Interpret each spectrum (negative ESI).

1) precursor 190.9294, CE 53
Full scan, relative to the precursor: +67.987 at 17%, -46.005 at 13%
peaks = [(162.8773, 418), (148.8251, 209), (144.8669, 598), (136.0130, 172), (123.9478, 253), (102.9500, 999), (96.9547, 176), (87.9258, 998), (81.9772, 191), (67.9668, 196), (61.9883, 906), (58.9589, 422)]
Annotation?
Reads as inorganic or metal-containing ion. (p = 0.80). Retention time: 26.9 min.

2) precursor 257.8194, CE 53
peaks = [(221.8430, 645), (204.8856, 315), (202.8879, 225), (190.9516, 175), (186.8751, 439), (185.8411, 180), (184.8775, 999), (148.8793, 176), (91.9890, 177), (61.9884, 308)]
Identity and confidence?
Reads as inorganic or metal-containing ion. (p = 0.80). Retention time: 27.1 min.

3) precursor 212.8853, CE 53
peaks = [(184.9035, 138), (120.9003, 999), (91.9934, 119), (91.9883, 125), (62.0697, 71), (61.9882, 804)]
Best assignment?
Reads as inorganic or metal-containing ion. A better scan would help confirm this. (p = 0.78). Retention time: 26.9 min.

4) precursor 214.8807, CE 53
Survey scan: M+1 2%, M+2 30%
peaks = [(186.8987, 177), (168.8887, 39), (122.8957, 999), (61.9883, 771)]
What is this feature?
Reads as inorganic or metal-containing ion. (p = 0.80). Retention time: 26.9 min.

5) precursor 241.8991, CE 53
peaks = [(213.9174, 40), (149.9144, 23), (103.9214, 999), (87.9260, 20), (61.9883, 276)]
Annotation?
Reads as inorganic or metal-containing ion. (p = 0.80). Retention time: 27.1 min.

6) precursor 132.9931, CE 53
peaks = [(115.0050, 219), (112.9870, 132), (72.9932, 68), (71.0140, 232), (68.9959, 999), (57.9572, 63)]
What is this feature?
Fragments with one fitting formula: 71.0140 C3H3O2-. The spectrum may be mixed. Retention time: 26.8 min.

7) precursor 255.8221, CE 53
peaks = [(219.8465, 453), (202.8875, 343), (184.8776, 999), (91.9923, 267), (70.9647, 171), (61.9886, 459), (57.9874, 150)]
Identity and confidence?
Reads as inorganic or metal-containing ion. (p = 0.80). Retention time: 27.0 min.

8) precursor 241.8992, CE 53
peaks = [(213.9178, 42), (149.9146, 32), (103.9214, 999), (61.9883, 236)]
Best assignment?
Reads as inorganic or metal-containing ion. (p = 0.80). Retention time: 26.7 min.

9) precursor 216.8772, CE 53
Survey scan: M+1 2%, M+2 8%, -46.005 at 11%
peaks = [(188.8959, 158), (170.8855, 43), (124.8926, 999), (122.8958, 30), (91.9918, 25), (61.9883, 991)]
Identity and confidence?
Reads as inorganic or metal-containing ion. (p = 0.80). Retention time: 26.8 min.

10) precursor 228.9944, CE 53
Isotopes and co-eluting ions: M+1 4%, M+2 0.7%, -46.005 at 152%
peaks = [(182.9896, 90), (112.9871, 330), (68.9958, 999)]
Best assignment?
The ion is C4H3F6O4-. Likely class: Organooxygen compounds. (p = 0.99). Retention time: 27.1 min.
Peaks: 182.9896 C3HF6O2- (CH2O2 lost); 68.9958 CF3-

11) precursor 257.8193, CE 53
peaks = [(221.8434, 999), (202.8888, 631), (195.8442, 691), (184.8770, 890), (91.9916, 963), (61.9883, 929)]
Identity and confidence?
Reads as inorganic or metal-containing ion. (p = 0.80). Retention time: 26.5 min.

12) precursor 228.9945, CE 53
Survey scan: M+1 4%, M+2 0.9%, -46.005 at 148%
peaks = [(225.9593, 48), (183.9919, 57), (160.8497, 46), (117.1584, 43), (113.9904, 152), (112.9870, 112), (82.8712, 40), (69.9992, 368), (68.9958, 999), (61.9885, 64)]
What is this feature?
The ion is C4H3F6O4-. Likely class: Organooxygen compounds. A better scan would help confirm this. (p = 0.97). Retention time: 26.6 min.
Peaks: 68.9958 CF3-

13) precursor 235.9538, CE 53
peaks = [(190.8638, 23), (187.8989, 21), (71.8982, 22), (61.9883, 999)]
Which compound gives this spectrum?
Ranked ion formulas (unconfirmed): C5H3ClN3O4S-, score 0.14. Retention time: 26.8 min.

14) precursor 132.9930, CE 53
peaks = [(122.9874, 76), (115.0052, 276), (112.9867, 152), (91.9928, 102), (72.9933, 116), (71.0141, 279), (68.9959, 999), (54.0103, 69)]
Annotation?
Fragments with one fitting formula: 71.0141 C3H3O2-. The spectrum may be mixed. Retention time: 27.3 min.

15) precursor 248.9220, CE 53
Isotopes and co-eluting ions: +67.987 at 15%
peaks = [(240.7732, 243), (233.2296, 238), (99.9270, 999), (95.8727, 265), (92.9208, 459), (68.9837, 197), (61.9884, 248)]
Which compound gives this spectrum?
Reads as inorganic or metal-containing ion. A better scan would help confirm this. (p = 0.78). Retention time: 26.9 min.

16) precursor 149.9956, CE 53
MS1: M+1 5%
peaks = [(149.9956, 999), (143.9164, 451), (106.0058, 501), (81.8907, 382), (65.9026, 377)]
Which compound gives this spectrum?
Reads as inorganic or metal-containing ion. (p = 0.65). Retention time: 27.0 min.

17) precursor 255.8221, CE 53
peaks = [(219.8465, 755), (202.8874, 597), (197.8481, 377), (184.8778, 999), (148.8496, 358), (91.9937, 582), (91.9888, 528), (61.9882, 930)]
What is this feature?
Reads as inorganic or metal-containing ion. (p = 0.80). Retention time: 26.5 min.

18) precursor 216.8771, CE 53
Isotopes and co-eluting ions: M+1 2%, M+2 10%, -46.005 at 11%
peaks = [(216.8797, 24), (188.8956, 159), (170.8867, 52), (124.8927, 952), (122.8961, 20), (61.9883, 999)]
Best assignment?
Reads as inorganic or metal-containing ion. (p = 0.80). Retention time: 27.2 min.

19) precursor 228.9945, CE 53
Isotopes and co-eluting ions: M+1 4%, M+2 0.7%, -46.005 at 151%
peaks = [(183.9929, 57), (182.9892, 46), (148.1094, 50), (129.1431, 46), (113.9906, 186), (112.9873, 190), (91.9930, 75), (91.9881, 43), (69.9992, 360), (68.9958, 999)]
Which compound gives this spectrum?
The ion is C4H3F6O4-. Likely class: Organooxygen compounds. A better scan would help confirm this. (p = 0.97). Retention time: 27.0 min.
Peaks: 182.9892 C3HF6O2- (CH2O2 lost); 68.9958 CF3-

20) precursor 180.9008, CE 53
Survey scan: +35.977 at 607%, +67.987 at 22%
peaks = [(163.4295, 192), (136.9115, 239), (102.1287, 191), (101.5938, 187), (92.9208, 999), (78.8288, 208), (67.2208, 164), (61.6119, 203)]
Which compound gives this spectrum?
Reads as inorganic or metal-containing ion. A better scan would help confirm this. (p = 0.78). Retention time: 26.5 min.

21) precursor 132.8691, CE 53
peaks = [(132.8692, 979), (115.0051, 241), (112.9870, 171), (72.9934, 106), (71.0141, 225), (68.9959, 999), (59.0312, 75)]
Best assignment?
Unassigned. The spectrum may be mixed. Retention time: 27.3 min.

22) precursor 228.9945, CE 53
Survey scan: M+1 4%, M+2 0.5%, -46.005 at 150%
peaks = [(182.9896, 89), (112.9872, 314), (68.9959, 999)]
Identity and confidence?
Best ion formula, uncertain: C4H3F6O4-. (p = 0.84). Retention time: 26.8 min.
Peaks: 182.9896 C3HF6O2- (CH2O2 lost); 68.9959 CF3-

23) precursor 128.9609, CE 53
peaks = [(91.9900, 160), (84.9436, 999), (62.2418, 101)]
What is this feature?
Reads as inorganic or metal-containing ion. A better scan would help confirm this. (p = 0.78) The spectrum may be mixed. Retention time: 27.1 min.

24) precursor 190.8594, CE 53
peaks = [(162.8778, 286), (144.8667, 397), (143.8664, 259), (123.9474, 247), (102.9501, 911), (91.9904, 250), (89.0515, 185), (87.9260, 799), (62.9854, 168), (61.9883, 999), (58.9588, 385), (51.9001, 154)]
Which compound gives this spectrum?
Reads as inorganic or metal-containing ion. (p = 0.80) The spectrum may be mixed. Retention time: 27.3 min.

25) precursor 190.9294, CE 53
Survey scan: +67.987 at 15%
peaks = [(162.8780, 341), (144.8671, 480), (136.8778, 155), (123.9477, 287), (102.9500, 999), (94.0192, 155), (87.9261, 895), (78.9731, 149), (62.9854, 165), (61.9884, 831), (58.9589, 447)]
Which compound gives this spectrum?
Reads as inorganic or metal-containing ion. (p = 0.80). Retention time: 26.5 min.

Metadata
MS platform: Thermo Q Exactive Orbitrap
Run type: pooled QC
Run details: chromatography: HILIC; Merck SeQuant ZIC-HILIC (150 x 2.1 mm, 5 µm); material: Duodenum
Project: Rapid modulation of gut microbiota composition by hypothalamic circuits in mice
